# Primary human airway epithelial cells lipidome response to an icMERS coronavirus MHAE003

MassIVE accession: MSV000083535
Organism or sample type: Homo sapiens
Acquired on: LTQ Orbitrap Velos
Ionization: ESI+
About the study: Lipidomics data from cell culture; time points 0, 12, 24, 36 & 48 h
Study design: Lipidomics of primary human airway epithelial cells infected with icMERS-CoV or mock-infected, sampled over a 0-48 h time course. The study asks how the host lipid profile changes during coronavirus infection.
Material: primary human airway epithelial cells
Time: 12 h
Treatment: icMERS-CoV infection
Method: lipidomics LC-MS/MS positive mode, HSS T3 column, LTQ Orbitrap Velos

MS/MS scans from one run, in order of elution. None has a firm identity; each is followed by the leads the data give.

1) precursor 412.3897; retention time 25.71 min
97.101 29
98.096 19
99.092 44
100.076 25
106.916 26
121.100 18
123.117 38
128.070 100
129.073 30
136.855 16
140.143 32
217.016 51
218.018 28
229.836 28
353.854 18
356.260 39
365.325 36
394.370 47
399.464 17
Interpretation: Small ions: 140.143 C9H18N+, 123.117 C9H15+, 100.076 C5H10NO+, 99.092 C5H11N2+, 98.096 C6H12N+, 97.101 C7H13+.

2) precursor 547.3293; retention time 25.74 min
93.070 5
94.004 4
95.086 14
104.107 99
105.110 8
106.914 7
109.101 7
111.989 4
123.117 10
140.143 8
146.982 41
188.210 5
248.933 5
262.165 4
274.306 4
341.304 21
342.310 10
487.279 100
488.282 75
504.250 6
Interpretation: Tentative composition C25H47N4O9+. This spectrum alone may not be enough to confirm it.
Annotated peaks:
488.282 C24H42NO9+
487.279 C24H41NO9+•
341.304 C21H41O3+
262.165 C12H24NO5+
140.143 C9H18N+
123.117 C9H15+
109.101 C8H13+
104.107 C5H14NO+
95.086 C7H11+
94.004 C3N3O+
93.070 C7H9+

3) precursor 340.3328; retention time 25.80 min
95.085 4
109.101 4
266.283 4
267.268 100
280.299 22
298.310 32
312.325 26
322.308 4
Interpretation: Candidate ion formulas, none certain: C20H42N3O+, score 0.14.

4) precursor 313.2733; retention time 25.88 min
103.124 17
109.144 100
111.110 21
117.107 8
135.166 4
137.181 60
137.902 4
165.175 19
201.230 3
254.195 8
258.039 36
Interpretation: Ion formula C19H37O3+; adduct and structure open. This scan alone may not settle the call. Much of the strong signal is not assigned to this ion.

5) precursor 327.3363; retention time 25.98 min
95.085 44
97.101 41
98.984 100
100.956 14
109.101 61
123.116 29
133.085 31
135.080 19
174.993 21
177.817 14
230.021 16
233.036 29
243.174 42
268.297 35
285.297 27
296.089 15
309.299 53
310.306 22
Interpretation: Small ions: 123.116 C9H15+, 109.101 C8H13+, 97.101 C7H13+, 95.085 C7H11+.

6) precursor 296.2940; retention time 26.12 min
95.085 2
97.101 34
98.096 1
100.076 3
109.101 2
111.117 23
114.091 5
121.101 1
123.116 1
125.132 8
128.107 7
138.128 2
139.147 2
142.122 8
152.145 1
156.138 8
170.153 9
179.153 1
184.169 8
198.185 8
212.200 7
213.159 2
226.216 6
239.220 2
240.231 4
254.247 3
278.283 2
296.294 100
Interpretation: Likely formula C19H37NO ([M+H]+, ion C19H38NO+).
Annotated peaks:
296.294 C19H38NO+ (precursor)
278.283 C19H36N+
254.247 C16H32NO+
240.231 C15H30NO+
226.216 C14H28NO+
212.200 C13H26NO+
198.185 C12H24NO+
184.169 C11H22NO+
170.153 C10H20NO+
156.138 C9H18NO+
142.122 C8H16NO+
139.147 C10H19+
138.128 C9H16N+
128.107 C7H14NO+
125.132 C9H17+
114.091 C6H12NO+
111.117 C8H15+
109.101 C8H13+
100.076 C5H10NO+
97.101 C7H13+
95.085 C7H11+

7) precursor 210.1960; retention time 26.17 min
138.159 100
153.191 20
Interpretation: Ion formula C12H24N3+; adduct and structure open. This scan alone may not settle the call. Much of the strong signal is not assigned to this ion.

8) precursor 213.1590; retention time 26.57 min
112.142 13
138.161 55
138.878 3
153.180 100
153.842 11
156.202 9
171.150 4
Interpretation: Tentative composition C11H21N2O2+. This scan alone may not settle the call. Much of the strong signal is not assigned to this ion.

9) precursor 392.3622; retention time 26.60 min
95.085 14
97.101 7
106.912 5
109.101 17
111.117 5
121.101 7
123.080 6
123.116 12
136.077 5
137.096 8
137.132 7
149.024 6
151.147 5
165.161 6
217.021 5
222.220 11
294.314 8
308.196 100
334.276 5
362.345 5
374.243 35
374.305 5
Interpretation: Small ions: 151.147 C11H19+, 137.132 C10H17+, 137.096 C9H13O+, 123.116 C9H15+, 121.101 C9H13+, 109.101 C8H13+, 97.101 C7H13+, 95.085 C7H11+.

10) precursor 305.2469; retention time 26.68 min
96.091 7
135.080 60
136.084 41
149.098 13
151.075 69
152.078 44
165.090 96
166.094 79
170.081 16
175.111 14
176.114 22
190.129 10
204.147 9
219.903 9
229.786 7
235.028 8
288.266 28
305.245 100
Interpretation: Ion formula C20H33O2+; adduct and structure open.

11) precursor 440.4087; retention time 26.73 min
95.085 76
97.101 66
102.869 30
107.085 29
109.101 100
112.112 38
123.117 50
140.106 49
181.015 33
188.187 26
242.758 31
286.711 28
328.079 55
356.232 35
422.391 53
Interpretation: Tentative composition C27H54NO3+.
Annotated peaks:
140.106 C8H14NO+
123.117 C9H15+
112.112 C7H14N+
109.101 C8H13+
107.085 C8H11+
97.101 C7H13+
95.085 C7H11+

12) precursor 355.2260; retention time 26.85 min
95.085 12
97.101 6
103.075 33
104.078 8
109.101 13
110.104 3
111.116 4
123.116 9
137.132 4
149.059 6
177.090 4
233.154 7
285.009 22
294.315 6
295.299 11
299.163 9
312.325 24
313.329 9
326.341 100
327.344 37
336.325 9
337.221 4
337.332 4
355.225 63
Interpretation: Tentative composition C23H31O3+. This scan alone may not settle the call.

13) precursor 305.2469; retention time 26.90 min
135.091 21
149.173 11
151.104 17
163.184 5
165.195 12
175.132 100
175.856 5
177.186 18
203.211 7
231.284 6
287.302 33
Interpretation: Ion formula C20H33O2+; adduct and structure open. This scan alone may not settle the call. Much of the strong signal is not assigned to this ion.

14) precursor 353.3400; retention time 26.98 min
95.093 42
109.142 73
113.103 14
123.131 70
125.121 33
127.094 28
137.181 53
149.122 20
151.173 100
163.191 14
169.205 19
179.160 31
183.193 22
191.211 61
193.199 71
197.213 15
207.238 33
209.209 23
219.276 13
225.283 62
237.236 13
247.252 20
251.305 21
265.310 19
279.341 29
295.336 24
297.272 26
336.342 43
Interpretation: Ion formula C23H45O2+; adduct and structure open. This scan alone may not settle the call. Much of the strong signal is not assigned to this ion.

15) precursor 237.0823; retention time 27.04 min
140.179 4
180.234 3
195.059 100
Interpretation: Probably not a sample metabolite as such: calcium adduct ion, CaC8H21O3S+. This scan alone may not settle the call.

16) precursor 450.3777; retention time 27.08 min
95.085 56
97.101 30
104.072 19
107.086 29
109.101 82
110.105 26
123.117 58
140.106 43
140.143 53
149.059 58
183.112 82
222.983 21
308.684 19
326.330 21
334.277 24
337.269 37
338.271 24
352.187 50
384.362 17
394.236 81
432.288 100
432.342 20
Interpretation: Small ions: 140.143 C9H18N+, 123.117 C9H15+, 109.101 C8H13+, 107.086 C8H11+, 97.101 C7H13+, 95.085 C7H11+.

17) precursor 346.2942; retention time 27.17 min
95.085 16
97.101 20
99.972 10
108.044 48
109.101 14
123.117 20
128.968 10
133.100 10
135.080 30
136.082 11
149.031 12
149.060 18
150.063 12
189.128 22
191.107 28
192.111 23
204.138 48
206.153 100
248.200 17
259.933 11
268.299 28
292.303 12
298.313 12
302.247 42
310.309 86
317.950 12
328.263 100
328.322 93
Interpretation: Tentative composition C19H40NO4+. This spectrum alone may not be enough to confirm it.

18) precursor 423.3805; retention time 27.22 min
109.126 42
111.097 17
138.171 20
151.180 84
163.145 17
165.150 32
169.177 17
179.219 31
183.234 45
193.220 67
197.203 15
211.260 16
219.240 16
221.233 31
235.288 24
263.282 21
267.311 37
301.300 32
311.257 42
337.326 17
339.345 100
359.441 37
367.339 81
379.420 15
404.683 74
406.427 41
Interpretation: Ion formula C27H51O3+; adduct and structure open. This scan alone may not settle the call. Much of the strong signal is not assigned to this ion.

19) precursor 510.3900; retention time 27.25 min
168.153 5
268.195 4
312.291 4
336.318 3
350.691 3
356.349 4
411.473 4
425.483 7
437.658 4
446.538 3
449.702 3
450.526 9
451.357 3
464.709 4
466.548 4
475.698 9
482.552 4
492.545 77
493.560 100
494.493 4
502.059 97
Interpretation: Tentative composition C26H57NO6P+. Much of the strong signal is not assigned to this ion.
